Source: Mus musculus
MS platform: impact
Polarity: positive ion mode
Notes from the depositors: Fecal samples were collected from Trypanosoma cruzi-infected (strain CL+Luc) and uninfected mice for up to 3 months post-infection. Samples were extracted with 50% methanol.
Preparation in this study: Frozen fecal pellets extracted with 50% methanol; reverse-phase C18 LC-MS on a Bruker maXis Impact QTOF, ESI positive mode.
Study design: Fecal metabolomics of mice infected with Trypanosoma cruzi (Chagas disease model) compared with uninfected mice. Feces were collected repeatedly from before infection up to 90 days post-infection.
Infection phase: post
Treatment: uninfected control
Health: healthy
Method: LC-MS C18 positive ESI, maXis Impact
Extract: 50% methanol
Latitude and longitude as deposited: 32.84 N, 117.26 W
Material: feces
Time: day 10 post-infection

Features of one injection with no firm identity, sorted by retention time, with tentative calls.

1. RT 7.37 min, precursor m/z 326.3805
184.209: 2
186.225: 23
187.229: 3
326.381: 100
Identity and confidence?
Tentative composition C22H48N+. A better scan would help confirm this.

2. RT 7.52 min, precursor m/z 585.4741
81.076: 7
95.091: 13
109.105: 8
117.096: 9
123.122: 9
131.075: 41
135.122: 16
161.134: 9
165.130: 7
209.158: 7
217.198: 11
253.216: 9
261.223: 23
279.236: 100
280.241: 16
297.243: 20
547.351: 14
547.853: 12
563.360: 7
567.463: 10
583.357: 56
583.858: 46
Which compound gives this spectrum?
Tentative composition C34H65O7+. A better scan would help confirm this. Some main peaks are unassigned, so the spectrum may be mixed.

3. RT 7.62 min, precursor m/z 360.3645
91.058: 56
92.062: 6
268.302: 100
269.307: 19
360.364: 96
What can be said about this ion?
Tentative composition C25H46N+. A better scan would help confirm this.

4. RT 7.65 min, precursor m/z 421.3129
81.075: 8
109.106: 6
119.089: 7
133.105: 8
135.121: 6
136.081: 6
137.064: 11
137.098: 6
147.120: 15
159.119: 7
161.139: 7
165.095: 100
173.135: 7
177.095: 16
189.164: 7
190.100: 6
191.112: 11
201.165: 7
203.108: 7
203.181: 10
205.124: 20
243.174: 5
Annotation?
Tentative composition C29H41O2+. A better scan would help confirm this. Some main peaks are unassigned, so the spectrum may be mixed.

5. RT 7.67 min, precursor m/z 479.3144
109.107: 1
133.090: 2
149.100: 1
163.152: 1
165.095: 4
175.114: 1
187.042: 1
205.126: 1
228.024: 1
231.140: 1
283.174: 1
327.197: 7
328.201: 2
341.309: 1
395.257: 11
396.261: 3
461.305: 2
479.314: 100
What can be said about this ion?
Ion C29H44NaO4+, likely [M+Na]+ of C29H44O4; structure open. (p = 0.76).
Fragment ions: 327.197: C21H27O3+ loss of C8H17NaO; 395.257: C24H36NaO3+ loss of C5H8O; 461.305: C29H42NaO3+ loss of H2O; 479.314: C29H44NaO4+ precursor
Ranked candidates for C29H44O4 [M+Na]+: 0.08 CC(C)=CC(O)C(O)C(C)=CCCC(C)=CCCC1(C)CCc2c(C)c(O)c(C)c(C)c2O1 (in silico); 0.04 CC(=CCCC(C)=CCCC1(C)CCc2c(C)c(O)c(C)c(C)c2O1)CCC=C(CO)CO; 0.88 not listed

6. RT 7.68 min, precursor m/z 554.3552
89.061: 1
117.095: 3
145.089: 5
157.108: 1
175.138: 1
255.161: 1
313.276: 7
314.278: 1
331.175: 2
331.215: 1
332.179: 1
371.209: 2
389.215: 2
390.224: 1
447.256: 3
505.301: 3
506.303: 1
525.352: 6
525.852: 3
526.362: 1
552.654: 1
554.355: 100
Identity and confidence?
Mass differences fit CO to 526.362.

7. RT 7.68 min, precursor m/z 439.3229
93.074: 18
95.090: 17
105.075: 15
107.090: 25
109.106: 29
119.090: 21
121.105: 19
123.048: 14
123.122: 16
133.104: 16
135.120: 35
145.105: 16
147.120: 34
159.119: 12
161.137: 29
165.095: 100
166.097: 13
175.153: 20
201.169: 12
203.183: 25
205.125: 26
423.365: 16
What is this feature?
Unassigned.

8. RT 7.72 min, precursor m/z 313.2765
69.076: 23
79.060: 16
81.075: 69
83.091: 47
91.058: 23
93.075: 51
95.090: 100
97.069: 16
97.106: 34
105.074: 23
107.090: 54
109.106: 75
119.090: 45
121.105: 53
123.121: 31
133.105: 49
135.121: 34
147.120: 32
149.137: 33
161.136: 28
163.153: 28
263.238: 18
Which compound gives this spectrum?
Tentative composition C19H37O3+. Some main peaks are unassigned, so the spectrum may be mixed.

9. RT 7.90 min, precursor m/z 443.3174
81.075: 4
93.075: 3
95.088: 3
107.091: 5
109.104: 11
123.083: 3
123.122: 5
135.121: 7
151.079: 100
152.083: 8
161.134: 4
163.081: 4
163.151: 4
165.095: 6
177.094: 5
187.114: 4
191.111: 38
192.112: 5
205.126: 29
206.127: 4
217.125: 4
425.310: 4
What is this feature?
Tentative composition C28H43O4+. A better scan would help confirm this. Some main peaks are unassigned, so the spectrum may be mixed.

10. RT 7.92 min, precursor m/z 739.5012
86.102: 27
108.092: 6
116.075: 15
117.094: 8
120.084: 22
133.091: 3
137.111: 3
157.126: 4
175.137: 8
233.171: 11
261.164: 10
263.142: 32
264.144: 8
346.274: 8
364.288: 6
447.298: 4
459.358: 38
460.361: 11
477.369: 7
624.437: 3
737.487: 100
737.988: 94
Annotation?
Tentative composition C42H67N4O7+. A better scan would help confirm this.

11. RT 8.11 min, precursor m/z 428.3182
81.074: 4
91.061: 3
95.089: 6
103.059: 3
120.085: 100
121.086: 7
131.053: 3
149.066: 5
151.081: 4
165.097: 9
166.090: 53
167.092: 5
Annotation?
Tentative composition C27H42NO3+. A better scan would help confirm this. Some main peaks are unassigned, so the spectrum may be mixed.

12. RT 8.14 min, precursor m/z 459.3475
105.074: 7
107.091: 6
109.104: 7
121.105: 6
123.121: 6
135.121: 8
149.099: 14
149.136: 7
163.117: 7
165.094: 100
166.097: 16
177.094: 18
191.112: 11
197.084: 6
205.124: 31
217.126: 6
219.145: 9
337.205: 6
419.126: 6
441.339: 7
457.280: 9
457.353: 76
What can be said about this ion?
Ion formula C29H47O4+; adduct and structure open. A better scan would help confirm this. Some main peaks are unassigned, so the spectrum may be mixed.

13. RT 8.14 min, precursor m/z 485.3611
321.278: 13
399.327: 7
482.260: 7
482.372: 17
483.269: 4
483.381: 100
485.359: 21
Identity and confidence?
Ion formula C29H50NaO4+; adduct and structure open. This ion alone may not settle the call. Some main peaks are unassigned, so the spectrum may be mixed.

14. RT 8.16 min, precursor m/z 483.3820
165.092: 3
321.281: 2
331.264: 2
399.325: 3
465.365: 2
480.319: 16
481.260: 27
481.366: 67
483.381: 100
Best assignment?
Tentative composition C30H52NaO3+. A better scan would help confirm this.

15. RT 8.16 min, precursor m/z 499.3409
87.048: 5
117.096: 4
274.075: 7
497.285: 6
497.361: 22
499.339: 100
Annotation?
Tentative composition C29H48NaO5+. A better scan would help confirm this.

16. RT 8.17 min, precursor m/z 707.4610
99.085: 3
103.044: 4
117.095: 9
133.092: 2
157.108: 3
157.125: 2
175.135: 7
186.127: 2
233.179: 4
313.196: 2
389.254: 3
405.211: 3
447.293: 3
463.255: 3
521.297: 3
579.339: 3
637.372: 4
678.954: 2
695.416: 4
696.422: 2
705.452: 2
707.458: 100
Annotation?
Tentative composition C34H68NaO13+. A better scan would help confirm this.

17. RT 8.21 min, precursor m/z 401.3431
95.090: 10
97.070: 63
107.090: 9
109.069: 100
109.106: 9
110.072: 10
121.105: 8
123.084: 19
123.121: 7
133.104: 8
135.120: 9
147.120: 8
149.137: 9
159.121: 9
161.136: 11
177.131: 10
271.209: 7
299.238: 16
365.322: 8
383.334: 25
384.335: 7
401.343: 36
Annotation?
Ion C27H45O2+, likely [M+H]+ of C27H44O2; structure open. Some main peaks are unassigned, so the spectrum may be mixed.

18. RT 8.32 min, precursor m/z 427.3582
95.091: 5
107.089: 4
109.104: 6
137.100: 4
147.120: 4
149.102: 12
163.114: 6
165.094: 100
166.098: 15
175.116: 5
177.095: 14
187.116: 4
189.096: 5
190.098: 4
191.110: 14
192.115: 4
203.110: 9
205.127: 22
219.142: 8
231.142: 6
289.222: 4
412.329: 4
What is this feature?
Ion formula C29H47O2+; adduct and structure open. A better scan would help confirm this. Some main peaks are unassigned, so the spectrum may be mixed.

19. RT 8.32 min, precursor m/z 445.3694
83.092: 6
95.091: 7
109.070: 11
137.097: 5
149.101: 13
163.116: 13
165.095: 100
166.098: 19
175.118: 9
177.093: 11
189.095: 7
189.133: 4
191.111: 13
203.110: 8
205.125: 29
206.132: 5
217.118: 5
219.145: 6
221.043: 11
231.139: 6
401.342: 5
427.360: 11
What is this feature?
Ion formula C29H49O3+; adduct and structure open. A better scan would help confirm this. Some main peaks are unassigned, so the spectrum may be mixed.

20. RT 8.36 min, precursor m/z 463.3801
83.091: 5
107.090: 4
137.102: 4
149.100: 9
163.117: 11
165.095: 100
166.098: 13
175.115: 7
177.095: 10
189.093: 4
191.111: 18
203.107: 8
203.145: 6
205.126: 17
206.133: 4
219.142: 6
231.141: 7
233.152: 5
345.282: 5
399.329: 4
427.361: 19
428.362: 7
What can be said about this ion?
Tentative composition C29H51O4+. This ion alone may not settle the call. Some main peaks are unassigned, so the spectrum may be mixed.

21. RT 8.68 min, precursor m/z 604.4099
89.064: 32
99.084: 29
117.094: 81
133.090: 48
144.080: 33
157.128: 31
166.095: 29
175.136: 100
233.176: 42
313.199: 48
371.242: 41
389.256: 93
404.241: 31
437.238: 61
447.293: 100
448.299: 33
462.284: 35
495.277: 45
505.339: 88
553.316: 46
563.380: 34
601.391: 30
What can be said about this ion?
Tentative composition C28H62NO10S+. The call may need more than this one scan.

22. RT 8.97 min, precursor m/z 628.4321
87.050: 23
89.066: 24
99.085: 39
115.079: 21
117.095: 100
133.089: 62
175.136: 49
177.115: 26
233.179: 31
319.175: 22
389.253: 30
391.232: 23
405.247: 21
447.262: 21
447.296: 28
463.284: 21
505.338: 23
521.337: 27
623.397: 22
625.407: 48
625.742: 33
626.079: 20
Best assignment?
Likely siloxane background ion. A better scan would help confirm this. (p = 0.88)
